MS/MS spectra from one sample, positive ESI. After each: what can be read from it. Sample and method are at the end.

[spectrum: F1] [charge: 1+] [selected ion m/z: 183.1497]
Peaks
(70.065 100) = C4H8N+
(72.081 32) = C4H10N+
(74.097 21) = C4H12N+
(84.081 18) = C5H10N+ loss of C5H9NO
(84.960 16)
(86.097 31) = C5H12N+ loss of C5H7NO
(99.080 19) = C6H11O+ loss of C4H8N2
(109.065 27) = C7H9O+ loss of C3H10N2
(116.107 45) = C6H14NO+ loss of C4H5N
(125.060 20)
(138.092 16) = C8H12NO+ loss of C2H7N
(140.107 55) = C8H14NO+ loss of C2H5N
(166.086 25)
(168.102 79)
//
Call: Tentative composition C10H19N2O+. This scan alone may not settle the call. (p = 0.86). Observed at 121 s.

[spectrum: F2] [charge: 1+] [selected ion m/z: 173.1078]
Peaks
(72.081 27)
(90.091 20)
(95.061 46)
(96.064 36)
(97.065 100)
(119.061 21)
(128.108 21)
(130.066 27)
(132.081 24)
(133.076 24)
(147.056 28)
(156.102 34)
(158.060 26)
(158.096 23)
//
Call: The ion is C11H13N2+. This scan alone may not settle the call. Some main peaks are unassigned, so the spectrum may be mixed. Observed at 123 s.

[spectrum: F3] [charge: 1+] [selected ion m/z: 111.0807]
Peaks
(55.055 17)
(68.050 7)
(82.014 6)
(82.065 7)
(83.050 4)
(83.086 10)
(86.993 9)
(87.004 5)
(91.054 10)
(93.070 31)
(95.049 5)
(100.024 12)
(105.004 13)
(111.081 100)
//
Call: The ion is C7H11O+. Observed at 125 s.

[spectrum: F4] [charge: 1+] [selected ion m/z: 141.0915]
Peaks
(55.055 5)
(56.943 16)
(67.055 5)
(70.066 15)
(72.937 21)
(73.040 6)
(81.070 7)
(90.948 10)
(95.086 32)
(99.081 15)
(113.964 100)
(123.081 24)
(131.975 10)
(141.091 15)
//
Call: Mass differences fit C2H2O to 99.081, CH2O2 to 95.086. Low-mass fragments fit 99.081 C6H11O+, 95.086 C7H11+, 81.070 C6H9+, 73.040 C2H5N2O+, 70.066 C4H8N+, 67.055 C5H7+, 55.055 C4H7+. Observed at 126 s.

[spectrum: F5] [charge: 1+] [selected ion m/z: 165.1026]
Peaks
(70.066 13) = C4H8N+ loss of C5H5NO
(85.076 5) = C4H9N2+ loss of C5H4O
(96.081 2) = C6H10N+ loss of C3H3NO
(98.060 3) = C5H8NO+ loss of C4H5N
(106.065 2) = C7H8N+ loss of C2H5NO
(108.081 3) = C7H10N+ loss of C2H3NO
(120.081 6) = C8H10N+ loss of CH3NO
(122.097 5) = C8H12N+ loss of HNCO
(123.081 3)
(124.076 4) = C7H10NO+ loss of C2H3N
(137.107 6) = C8H13N2+ loss of CO
(148.076 7) = C9H10NO+ loss of NH3
(148.112 14)
(165.103 100) = C9H13N2O+ precursor
//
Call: The ion is C9H13N2O+. (p = 0.99). Observed at 126 s.

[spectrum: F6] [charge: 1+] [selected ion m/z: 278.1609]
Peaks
(57.034 13) = C3H5O+
(69.070 11) = C5H9+
(70.066 19)
(97.065 81) = C6H9O+
(101.060 13) = C5H9O2+
(108.045 21)
(109.065 11) = C7H9O+
(115.076 100) = C6H11O2+
(115.087 38)
(123.081 9)
(125.060 17) = C7H9O2+
(165.066 11)
(165.091 12) = C10H13O2+
(169.086 8) = C9H13O3+
//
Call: The ion is C12H24NO6+. This scan alone may not settle the call. (p = 0.95). Observed at 128 s.

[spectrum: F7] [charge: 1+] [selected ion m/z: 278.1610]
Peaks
(57.034 10) = C3H5O+
(69.070 13) = C5H9+
(70.066 42)
(84.081 7)
(94.065 14)
(97.065 77) = C6H9O+
(101.060 15) = C5H9O2+
(108.045 65)
(115.076 88) = C6H11O2+
(115.087 100)
(116.079 9)
(125.060 25) = C7H9O2+
(129.103 26)
(165.066 22)
//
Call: The ion is C12H24NO6+. This scan alone may not settle the call. (p = 0.93). Observed at 128 s.

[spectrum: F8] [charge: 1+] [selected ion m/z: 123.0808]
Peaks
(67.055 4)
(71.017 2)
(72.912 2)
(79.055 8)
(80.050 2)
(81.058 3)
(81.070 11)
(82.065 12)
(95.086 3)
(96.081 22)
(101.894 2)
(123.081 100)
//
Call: C8H11O+; most likely C8H10O as [M+H]+. No structure assigned. Observed at 129 s.

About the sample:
Source: Homo sapiens
Acquired on: Q Exactive
Method: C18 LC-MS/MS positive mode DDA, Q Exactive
Material: tooth crown (enamel and dentin)
Treatment: peroxymonosulfate bleaching
Project: phase 3 300 human teeth samples
Tags: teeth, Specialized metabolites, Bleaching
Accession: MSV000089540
